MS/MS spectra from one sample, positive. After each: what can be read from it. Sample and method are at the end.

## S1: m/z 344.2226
344.2221	100	C21H30NO3+ precursor
327.2045	2
326.2089	11
202.1445	3	C10H20NO3+ loss of C11H10
184.1334	5	C10H18NO2+ loss of C11H12O
166.1226	2	C10H16NO+ loss of C11H14O2
133.0856	3
107.0491	4	C7H7O+
91.0544	3	C7H7+
89.0596	5
Assignment: Best ion formula, uncertain: C21H30NO3+. Estimated probability 0.72. tR 146 s.

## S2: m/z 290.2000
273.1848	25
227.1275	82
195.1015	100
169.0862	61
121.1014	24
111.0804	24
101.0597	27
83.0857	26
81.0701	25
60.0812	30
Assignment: Fragments with one fitting formula: 83.0857 C6H11+, 81.0701 C6H9+, 60.0812 C3H10N+. No formula scored well. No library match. tR 149 s.

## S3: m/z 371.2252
175.1119	46	C12H15O+ loss of C4H20O8
171.1171	48	C13H15+
131.0856	100	C10H11+
123.0805	48	C8H11O+
119.0856	60	C9H11+
105.0700	46	C8H9+
93.0698	52	C7H9+
91.0542	61	C7H7+
81.0700	55	C6H9+
79.0544	64	C6H7+
Assignment: [M+H]+ of C16H34O9; best candidate, uncertain: Octaethylene glycol, OCCOCCOCCOCCOCCOCCOCCOCCO. This scan alone may not settle the call. Estimated probability 0.57. tR 148 s.
Possible structures for C16H34O9 [M+H]+ (probability): 57% Octaethylene glycol, OCCOCCOCCOCCOCCOCCOCCOCCO | 43% not listed

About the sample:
Source given for the study: environmental samples
MS platform: Q Exactive
Preparation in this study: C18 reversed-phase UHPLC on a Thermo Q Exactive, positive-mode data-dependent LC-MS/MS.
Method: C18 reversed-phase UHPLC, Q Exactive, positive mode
Dataset: EMP 500 Metabolomics
Tags: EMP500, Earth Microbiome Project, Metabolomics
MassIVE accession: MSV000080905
